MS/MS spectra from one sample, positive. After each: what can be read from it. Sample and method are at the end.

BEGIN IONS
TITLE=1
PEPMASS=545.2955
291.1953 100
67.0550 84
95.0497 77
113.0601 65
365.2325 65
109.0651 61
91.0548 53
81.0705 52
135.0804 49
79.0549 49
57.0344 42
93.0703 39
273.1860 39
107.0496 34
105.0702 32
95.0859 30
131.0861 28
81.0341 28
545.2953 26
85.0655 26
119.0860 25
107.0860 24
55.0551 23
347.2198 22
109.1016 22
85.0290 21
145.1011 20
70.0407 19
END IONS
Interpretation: Neutral losses: C6H12O6 to 365.2325. Small ions: 145.1011 C11H13+, 135.0804 C9H11O+, 131.0861 C10H11+, 119.0860 C9H11+, 113.0601 C6H9O2+, 109.1016 C8H13+, 109.0651 C7H9O+, 107.0860 C8H11+, 107.0496 C7H7O+, 105.0702 C8H9+, 95.0859 C7H11+, 95.0497 C6H7O+, 93.0703 C7H9+, 91.0548 C7H7+, 85.0655 C5H9O+, 85.0290 C4H5O2+, 81.0705 C6H9+, 81.0341 C5H5O+, 79.0549 C6H7+. Energy setting: 27.5.

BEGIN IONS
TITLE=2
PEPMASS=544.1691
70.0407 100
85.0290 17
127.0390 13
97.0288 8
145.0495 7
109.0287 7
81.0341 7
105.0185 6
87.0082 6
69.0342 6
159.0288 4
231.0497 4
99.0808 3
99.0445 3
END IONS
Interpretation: Small ions: 127.0390 C6H7O3+, 109.0287 C6H5O2+, 105.0185 C3H5O4+, 97.0288 C5H5O2+, 87.0082 C3H3O3+, 85.0290 C4H5O2+, 81.0341 C5H5O+, 69.0342 C4H5O+. Energy setting: 27.5.

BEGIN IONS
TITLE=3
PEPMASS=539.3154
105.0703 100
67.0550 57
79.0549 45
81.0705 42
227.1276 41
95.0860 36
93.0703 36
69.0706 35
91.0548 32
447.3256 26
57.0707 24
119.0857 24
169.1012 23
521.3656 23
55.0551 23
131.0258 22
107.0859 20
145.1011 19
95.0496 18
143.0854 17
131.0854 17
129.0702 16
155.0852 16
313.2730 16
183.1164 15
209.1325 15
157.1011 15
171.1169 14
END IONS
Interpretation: Small ions: 171.1169 C13H15+, 169.1012 C13H13+, 145.1011 C11H13+, 131.0854 C10H11+, 129.0702 C10H9+, 119.0857 C9H11+, 107.0859 C8H11+, 105.0703 C8H9+, 95.0860 C7H11+, 95.0496 C6H7O+, 93.0703 C7H9+, 91.0548 C7H7+, 81.0705 C6H9+, 79.0549 C6H7+. Energy setting: 27.5.

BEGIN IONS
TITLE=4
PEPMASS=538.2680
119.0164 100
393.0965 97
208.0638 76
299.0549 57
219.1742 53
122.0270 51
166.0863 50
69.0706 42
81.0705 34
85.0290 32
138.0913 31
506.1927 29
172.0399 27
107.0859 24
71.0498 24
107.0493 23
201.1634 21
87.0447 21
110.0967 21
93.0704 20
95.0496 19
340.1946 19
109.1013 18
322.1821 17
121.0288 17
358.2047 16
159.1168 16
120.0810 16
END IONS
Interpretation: Neutral losses: C6H12O6 to 358.2047. Small ions: 159.1168 C12H15+, 138.0913 C8H12NO+, 120.0810 C8H10N+, 110.0967 C7H12N+, 109.1013 C8H13+, 107.0859 C8H11+, 107.0493 C7H7O+, 95.0496 C6H7O+, 93.0704 C7H9+, 87.0447 C4H7O2+, 85.0290 C4H5O2+, 81.0705 C6H9+, 71.0498 C4H7O+. Energy setting: 27.5.

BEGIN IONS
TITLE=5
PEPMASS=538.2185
166.0863 100 C9H12NO2+
506.1922 55 C27H28N3O7+ (loss of CH4O)
138.0913 49 C8H12NO+
172.0393 37 C10H6NO2+
110.0968 36 C7H12N+
341.1130 30 C18H17N2O5+ (loss of C10H15NO3)
353.1129 26
293.0919 24 C17H13N2O3+
120.0810 24 C8H10N+
265.0971 23 C16H13N2O2+
96.0813 21 C6H10N+
325.1182 21 C18H17N2O4+
190.0498 18 C10H8NO3+
237.1021 17 C15H13N2O+
488.1817 16 C27H26N3O6+ (loss of CH6O2)
204.0655 15 C11H10NO3+
108.0811 15 C7H10N+
279.1128 12 C17H15N2O2+
94.0656 11 C6H8N+
465.1892 10 C25H27N3O6+•
278.0659 10 C13H12NO6+
478.1972 10 C26H28N3O6+ (loss of C2H4O2)
95.0734 9
144.0444 9 C9H6NO+
251.1178 9 C16H15N2O+
335.1023 9
136.0758 9 C8H10NO+
253.0972 9 C15H13N2O2+
END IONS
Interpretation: Likely formula C28H31N3O8 ([M+H]+, ion C28H32N3O8+). (p = 0.79). Energy setting: 27.5.

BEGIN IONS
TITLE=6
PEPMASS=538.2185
166.0867 100 C9H12NO2+
506.1924 52 C27H28N3O7+ (loss of CH4O)
138.0916 46 C8H12NO+
104.0534 46
70.0660 41 C4H8N+
120.0811 37 C8H10N+
86.0971 35 C5H12N+
110.0969 32 C7H12N+
353.1129 29
172.0396 27 C10H6NO2+
341.1124 27 C15H19NO8+•
260.1062 23
293.0917 21
96.0813 20 C6H10N+
175.0751 19 C11H11O2+
265.0980 18 C16H13N2O2+
190.0502 17 C10H8NO3+
325.1192 16 C18H17N2O4+
137.0599 16 C8H9O2+
56.0505 16 C3H6N+
108.0812 15 C7H10N+
84.0816 15 C5H10N+
107.0496 13 C7H7O+
184.0733 13 C9H12O4+•
136.0756 13 C8H10NO+
72.0814 13 C4H10N+
237.1031 12 C15H13N2O+
465.1890 12
END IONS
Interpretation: Likely formula C28H31N3O8 ([M+H]+, ion C28H32N3O8+). (p = 0.90). Energy setting: 27.5.

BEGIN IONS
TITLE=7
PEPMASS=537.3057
81.0705 100 C6H9+
95.0860 93 C7H11+
107.0859 78 C8H11+
109.1015 78 C8H13+
93.0704 73 C7H9+
85.0290 65 C4H5O2+
105.0703 65 C8H9+
119.0857 64 C9H11+
67.0550 59 C5H7+
121.1013 59 C9H13+
69.0706 58 C5H9+
69.0343 56 C4H5O+
79.0549 48 C6H7+
127.0389 46 C6H7O3+
81.0341 45 C5H5O+
159.1168 44 C12H15+
133.1011 43 C10H13+
149.1324 43 C11H17+
145.1011 41 C11H13+
135.1167 38 C10H15+
91.0547 38 C7H7+
147.1169 37 C11H15+
109.0288 36 C6H5O2+
97.0288 35 C5H5O2+
161.1322 35 C12H17+
271.2426 34 C20H31+
55.0551 32 C4H7+
163.1480 31 C12H19+
END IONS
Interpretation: Ion formula probably C29H45O9+. (p = 0.81). Energy setting: 27.5.

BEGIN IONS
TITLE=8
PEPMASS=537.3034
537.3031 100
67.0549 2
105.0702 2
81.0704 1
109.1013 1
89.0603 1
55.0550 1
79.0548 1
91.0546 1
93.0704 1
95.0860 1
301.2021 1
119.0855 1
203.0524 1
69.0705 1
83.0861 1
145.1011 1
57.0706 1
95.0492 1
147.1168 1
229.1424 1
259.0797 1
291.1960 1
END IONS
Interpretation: Small ions: 147.1168 C11H15+, 145.1011 C11H13+, 119.0855 C9H11+, 109.1013 C8H13+, 105.0702 C8H9+, 95.0860 C7H11+, 95.0492 C6H7O+, 93.0704 C7H9+, 91.0546 C7H7+, 89.0603 C4H9O2+, 83.0861 C6H11+, 81.0704 C6H9+, 79.0548 C6H7+, 69.0705 C5H9+, 67.0549 C5H7+. Formula candidates: C27H46NaO9+, score 0.15. Energy setting: 27.5.

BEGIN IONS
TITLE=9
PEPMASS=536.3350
184.0735 100 C5H15NO4P+
104.1075 73 C5H14NO+
86.0971 44 C5H12N+
125.0001 25 C2H6O4P+
536.3359 18 C26H51NO8P+ (precursor)
60.0817 15 C3H10N+
518.3231 5
71.0737 5
67.0550 4
167.0557 3
81.0707 3
98.9847 3
299.0619 3
END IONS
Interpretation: Tentatively the lipid LPC 18:2;O (C26H50NO8P, [M+H]+). (p = 0.93). Energy setting: 27.5.

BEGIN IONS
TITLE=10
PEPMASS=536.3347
184.0734 100 C5H15NO4P+
104.1074 56 C5H14NO+
86.0971 44 C5H12N+
125.0000 23 C2H6O4P+
518.3242 21 C26H49NO7P+ (loss of H2O)
60.0816 10 C3H10N+
71.0737 6
500.3138 4
98.9846 3
END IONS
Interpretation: Tentatively the lipid LPC 18:2;O (C26H50NO8P, [M+H]+). (p = 0.94). Energy setting: 27.5.

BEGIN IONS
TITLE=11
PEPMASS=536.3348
184.0734 100 C5H15NO4P+
86.0970 29 C5H12N+
125.0000 20 C2H6O4P+
104.1074 6 C5H14NO+
60.0816 6 C3H10N+
98.9847 3
END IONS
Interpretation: Likely formula C26H50NO8P ([M+H]+, ion C26H51NO8P+). (p = 0.97). Energy setting: 27.5.

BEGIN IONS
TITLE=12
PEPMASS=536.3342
184.0733 100 C5H15NO4P+
86.0970 29 C5H12N+
125.0000 19 C2H6O4P+
60.0816 6 C3H10N+
518.3235 5
END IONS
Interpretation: Likely formula C26H50NO8P ([M+H]+, ion C26H51NO8P+). (p = 0.96). Energy setting: 27.5.

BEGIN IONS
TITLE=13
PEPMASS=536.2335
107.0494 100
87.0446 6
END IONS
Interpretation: Small ions: 107.0494 C7H7O+, 87.0446 C4H7O2+. Energy setting: 27.5.

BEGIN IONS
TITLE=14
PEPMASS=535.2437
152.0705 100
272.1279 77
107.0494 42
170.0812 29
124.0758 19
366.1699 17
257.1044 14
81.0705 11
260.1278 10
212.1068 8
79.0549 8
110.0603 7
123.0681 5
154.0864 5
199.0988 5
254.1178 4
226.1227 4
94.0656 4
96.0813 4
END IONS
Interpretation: Small ions: 170.0812 C8H12NO3+, 154.0864 C8H12NO2+, 152.0705 C8H10NO2+, 124.0758 C7H10NO+, 110.0603 C6H8NO+, 107.0494 C7H7O+, 81.0705 C6H9+, 79.0549 C6H7+. Energy setting: 27.5.

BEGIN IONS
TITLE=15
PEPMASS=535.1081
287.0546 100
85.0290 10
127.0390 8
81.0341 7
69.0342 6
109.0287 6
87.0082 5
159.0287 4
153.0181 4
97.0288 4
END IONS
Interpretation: The ion is C24H23O14+. Energy setting: 27.5.

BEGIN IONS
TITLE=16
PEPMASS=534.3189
184.0733 100 C5H15NO4P+
86.0970 29 C5H12N+
124.9999 20 C2H6O4P+
60.0816 6 C3H10N+
98.9846 3
END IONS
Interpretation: Probably PC 18:2, C26H48NO8P, as [M+H]+. (p = 0.72). Energy setting: 27.5.

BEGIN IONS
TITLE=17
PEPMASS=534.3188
104.1074 100 C5H14NO+
184.0734 90 C5H15NO4P+
86.0971 52 C5H12N+
125.0001 27 C2H6O4P+
534.3191 26 C26H49NO8P+ (precursor)
60.0816 18 C3H10N+
71.0737 7
516.3094 5 C26H47NO7P+ (loss of H2O)
98.9846 5 H4O4P+
END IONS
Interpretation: Probably PC 18:2, C26H48NO8P, as [M+H]+. (p = 0.71). Energy setting: 27.5.

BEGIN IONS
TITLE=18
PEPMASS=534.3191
184.0734 100 C5H15NO4P+
86.0971 35 C5H12N+
125.0000 23 C2H6O4P+
104.1075 8 C5H14NO+
60.0816 8 C3H10N+
534.3198 5 C26H49NO8P+ (precursor)
98.9846 4
71.0737 4
END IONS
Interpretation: Probably PC 18:2, C26H48NO8P, as [M+H]+. (p = 0.72). Energy setting: 27.5.

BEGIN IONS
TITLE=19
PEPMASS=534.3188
184.0733 100 C5H15NO4P+
86.0970 36 C5H12N+
104.1074 25 C5H14NO+
125.0000 23 C2H6O4P+
60.0816 9 C3H10N+
534.3188 8 C26H49NO8P+ (precursor)
71.0737 4
98.9846 4
END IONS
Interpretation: Probably PC 18:2, C26H48NO8P, as [M+H]+. (p = 0.72). Energy setting: 27.5.

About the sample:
Species named by the depositors: Cucurbita moschata
Acquired on: Q Exactive
Project: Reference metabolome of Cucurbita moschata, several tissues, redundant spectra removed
